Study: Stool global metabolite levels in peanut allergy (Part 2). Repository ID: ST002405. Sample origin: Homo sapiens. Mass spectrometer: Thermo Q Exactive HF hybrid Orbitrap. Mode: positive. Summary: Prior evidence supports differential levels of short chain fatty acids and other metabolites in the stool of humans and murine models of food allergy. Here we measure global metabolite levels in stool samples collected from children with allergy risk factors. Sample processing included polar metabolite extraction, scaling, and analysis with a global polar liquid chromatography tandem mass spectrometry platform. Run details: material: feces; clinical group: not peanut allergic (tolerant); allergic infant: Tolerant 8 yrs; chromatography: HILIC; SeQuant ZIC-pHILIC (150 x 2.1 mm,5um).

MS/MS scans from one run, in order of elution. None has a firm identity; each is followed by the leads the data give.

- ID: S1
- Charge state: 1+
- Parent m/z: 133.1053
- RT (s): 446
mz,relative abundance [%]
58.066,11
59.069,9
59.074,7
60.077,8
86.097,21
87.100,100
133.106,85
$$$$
The ion is C6H14NO2+. What was isolated is the M+1 isotope of that ion.

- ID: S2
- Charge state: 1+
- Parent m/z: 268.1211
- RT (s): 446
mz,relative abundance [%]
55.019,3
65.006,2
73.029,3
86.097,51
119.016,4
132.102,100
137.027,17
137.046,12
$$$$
Ranked ion formulas (unconfirmed): C10H22NO5S+ 0.86. The first would be C10H21NO5S as [M+H]+. Under C10H22NO5S+: peaks explained: 137.046 C4H9O5+, 137.027 C4H9O3S+, 132.102 C6H14NO2+, 86.097 C5H12N+. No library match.

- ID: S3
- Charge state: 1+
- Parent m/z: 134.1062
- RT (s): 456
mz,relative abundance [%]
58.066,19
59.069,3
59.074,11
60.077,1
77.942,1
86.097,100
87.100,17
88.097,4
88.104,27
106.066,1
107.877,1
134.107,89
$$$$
Neutral losses: C2H5NO2 to 59.074. Fragments with one fitting formula: 86.097 C5H12N+, 58.066 C3H8N+. Commonly read as 86.097 (leucine or isoleucine immonium), though other structures fit. Formula: undetermined. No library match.

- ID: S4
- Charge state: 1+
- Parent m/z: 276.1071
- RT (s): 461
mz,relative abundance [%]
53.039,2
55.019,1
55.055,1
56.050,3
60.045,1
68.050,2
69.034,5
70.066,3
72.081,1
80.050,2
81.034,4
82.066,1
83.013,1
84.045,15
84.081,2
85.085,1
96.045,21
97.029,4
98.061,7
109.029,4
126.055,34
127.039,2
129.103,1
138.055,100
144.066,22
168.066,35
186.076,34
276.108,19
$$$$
[M+H-H2O]+ of C11H19NO8; probably N-Acetylmuramic Acid, CC(=O)NC1C(O)OC(CO)C(O)C1OC(C)C(=O)O or a near isomer. Likely class: Organooxygen compounds. Estimated probability 0.81. The spectrum may be mixed.
Peak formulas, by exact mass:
- 69.034 = C4H5O+
- 84.045 = C4H6NO+
- 96.045 = C5H6NO+
- 97.029 = C5H5O2+
- 98.061 = C5H8NO+
- 126.055 = C6H8NO2+
- 138.055 = C7H8NO2+
- 144.066 = C6H10NO3+
- 168.066 = C8H10NO3+
- 186.076 = C8H12NO4+ (loss of C3H6O3)
- 276.108 = C11H18NO7+ (precursor)
Ranked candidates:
- N-Acetylmuramic Acid, CC(=O)NC1C(O)OC(CO)C(O)C1OC(C)C(=O)O as [M+H-H2O]+, p=0.40
- CC(O)=NC1C2OCC(O2)C(O)C1OC(C)C(=O)O as [M+H]+, p=0.13
- not listed, p=0.47

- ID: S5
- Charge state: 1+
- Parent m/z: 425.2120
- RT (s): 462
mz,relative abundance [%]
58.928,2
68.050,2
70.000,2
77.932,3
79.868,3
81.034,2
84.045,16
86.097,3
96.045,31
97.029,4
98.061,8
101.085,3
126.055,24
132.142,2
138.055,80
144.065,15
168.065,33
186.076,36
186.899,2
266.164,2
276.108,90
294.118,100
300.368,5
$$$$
Fragments with one fitting formula: 144.065 C6H10NO3+, 98.061 C5H8NO+, 84.045 C4H6NO+. Commonly read as 84.045 (glutamate or glutamine fragment), though other structures fit. Formula: undetermined. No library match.

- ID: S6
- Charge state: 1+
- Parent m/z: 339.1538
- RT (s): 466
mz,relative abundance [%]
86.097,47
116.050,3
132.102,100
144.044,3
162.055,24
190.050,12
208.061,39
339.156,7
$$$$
Ion formula probably C16H23N2O6+. Likely class: Carboxylic acids and derivatives. Estimated probability 0.66.
Peak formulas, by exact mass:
- 86.097 = C5H12N+
- 132.102 = C6H14NO2+
- 162.055 = C9H8NO2+
- 190.050 = C10H8NO3+
- 208.061 = C10H10NO4+
- 339.156 = C16H23N2O6+ (precursor)

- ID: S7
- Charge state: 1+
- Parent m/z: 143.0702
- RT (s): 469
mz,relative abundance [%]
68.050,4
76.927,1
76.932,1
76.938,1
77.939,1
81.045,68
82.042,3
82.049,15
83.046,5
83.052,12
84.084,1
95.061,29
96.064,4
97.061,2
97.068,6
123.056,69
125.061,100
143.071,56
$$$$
Ion formula probably C7H11O3+. Possibly formed in the source. Some main peaks are unassigned, so the spectrum may be mixed.

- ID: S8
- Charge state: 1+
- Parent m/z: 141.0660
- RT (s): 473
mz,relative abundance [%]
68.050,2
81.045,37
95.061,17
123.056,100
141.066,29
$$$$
Tentatively imidazole propionate, O=C(O)CCc1c[nH]cn1 (C6H8N2O2, [M+H]+). Estimated probability 0.53.
Peak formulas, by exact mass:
- 81.045 = C4H5N2+ (loss of C2H4O2)
- 95.061 = C5H7N2+ (loss of CH2O2)
- 123.056 = C6H7N2O+ (loss of H2O)
- 141.066 = C6H9N2O2+ (precursor)
Ranked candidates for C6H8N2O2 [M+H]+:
- imidazole propionate, O=C(O)CCc1c[nH]cn1, p=0.53
- 2-(1,2-dihydropyrazin-2-yl)acetic acid, O=C(O)CC1C=NC=CN1, p=0.05
- not listed, p=0.42
